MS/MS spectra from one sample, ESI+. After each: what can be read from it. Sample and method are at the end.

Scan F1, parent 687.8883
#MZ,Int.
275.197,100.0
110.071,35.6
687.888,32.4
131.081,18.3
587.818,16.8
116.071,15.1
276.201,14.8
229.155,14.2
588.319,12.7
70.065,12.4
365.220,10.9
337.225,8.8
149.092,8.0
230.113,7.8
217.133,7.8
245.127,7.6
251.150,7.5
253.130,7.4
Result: Fragments with one fitting formula: 149.092 C5H13N2O3+, 131.081 C5H11N2O2+, 116.071 C5H10NO2+, 110.071 C5H8N3+, 70.065 C4H8N+. Often a marker: 110.071 (histidine immonium); isomers are possible. tR 5.7 min.

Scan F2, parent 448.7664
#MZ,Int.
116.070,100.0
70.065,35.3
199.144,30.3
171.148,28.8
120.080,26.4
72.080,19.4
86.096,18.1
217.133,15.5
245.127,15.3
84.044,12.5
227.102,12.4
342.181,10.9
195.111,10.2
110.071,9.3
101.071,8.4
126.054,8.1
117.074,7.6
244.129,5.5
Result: Fragments with one fitting formula: 126.054 C6H8NO2+, 116.070 C5H10NO2+, 110.071 C5H8N3+, 101.071 C4H9N2O+, 86.096 C5H12N+, 84.044 C4H6NO+, 72.080 C4H10N+, 70.065 C4H8N+. Often a marker: 86.096 (leucine or isoleucine immonium), 70.065 (proline immonium); isomers are possible. tR 5.7 min.

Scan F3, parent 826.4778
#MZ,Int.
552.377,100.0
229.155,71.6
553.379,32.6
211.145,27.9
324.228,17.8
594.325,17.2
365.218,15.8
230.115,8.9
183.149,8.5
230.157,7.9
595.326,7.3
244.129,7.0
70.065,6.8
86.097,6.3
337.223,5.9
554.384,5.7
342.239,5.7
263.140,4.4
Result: Fragments with one fitting formula: 86.097 C5H12N+, 70.065 C4H8N+. tR 5.7 min.

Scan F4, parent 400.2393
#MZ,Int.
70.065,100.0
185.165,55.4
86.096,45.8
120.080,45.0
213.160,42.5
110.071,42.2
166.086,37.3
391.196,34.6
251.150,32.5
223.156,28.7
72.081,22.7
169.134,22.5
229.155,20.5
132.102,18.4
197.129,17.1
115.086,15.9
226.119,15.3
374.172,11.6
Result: Fragments with one fitting formula: 169.134 C9H17N2O+, 166.086 C9H12NO2+, 132.102 C6H14NO2+, 110.071 C5H8N3+, 86.096 C5H12N+, 72.081 C4H10N+, 70.065 C4H8N+. Often a marker: 110.071 (histidine immonium), 86.096 (leucine or isoleucine immonium), 70.065 (proline immonium); isomers are possible. tR 5.7 min.

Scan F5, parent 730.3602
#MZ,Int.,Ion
730.359,100.0,precursor
244.165,45.9,C11H22N3O3+
273.135,30.5,C14H17N4O2+
70.065,30.0,C4H8N+
217.133,19.3,C13H17N2O+
245.132,19.3,
229.154,16.2,C11H21N2O3+
226.156,13.6,
360.192,11.6,
728.435,9.1,
129.103,8.6,C6H13N2O+
340.134,6.8,
183.150,5.7,
274.138,5.7,
245.170,5.4,
147.113,5.3,C6H15N2O2+
230.113,5.3,C9H16N3O4+
244.129,5.1,C10H18N3O4+
Result: Ion C35H52N7O8S+, likely [M+H]+ of C35H51N7O8S; structure open. (p = 0.78). tR 5.9 min.
Ranked candidates: CSCCC(NC(=O)C1CCC(=O)N1)C(=O)N1CCCC1C(=O)NC(Cc1ccccc1)C(=O)N1CCCC1C(=O)NC(CCCCN)C(=O)O as [M+H]+ (in silico) 0.12; CSCCC(NC(=O)C(N)CCC(=O)O)C(=O)N1CCCC1C(=O)NC(Cc1ccccc1)C(=O)N1CCCC1C(=O)NC(CCCCN)C(=O)O as [M+H-H2O]+ 0.09; other 0.79

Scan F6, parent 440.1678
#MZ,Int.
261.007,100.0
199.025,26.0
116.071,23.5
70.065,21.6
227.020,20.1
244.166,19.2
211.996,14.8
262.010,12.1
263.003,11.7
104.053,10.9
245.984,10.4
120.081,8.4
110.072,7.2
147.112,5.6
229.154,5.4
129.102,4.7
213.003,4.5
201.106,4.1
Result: Fragments with one fitting formula: 147.112 C6H15N2O2+, 116.071 C5H10NO2+, 110.072 C5H8N3+, 70.065 C4H8N+. Often a marker: 70.065 (proline immonium); isomers are possible. tR 5.5 min.

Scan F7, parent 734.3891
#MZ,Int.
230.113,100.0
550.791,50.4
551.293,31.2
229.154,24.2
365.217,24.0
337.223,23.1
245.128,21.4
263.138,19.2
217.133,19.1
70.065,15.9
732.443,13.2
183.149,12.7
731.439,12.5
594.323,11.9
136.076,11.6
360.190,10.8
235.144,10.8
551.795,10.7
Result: Fragments with one fitting formula: 136.076 C8H10NO+, 70.065 C4H8N+. Often a marker: 70.065 (proline immonium); isomers are possible. tR 5.8 min.

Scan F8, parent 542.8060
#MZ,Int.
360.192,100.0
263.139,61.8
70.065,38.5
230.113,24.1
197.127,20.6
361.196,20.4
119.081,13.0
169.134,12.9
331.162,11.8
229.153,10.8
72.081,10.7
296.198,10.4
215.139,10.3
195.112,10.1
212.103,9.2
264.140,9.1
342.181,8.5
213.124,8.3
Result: Fragments with one fitting formula: 119.081 C4H11N2O2+, 72.081 C4H10N+, 70.065 C4H8N+. Often a marker: 70.065 (proline immonium); isomers are possible. tR 5.8 min.

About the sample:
Sample origin: Burkholderia
Mass spectrometer: impact
Sample metadata: extract: solid-phase extraction; strain: Burkholderia cenocepacia K56-2; medium: LB; genotype: hmgA variant
Title: Burkholderia trimethoprim LB
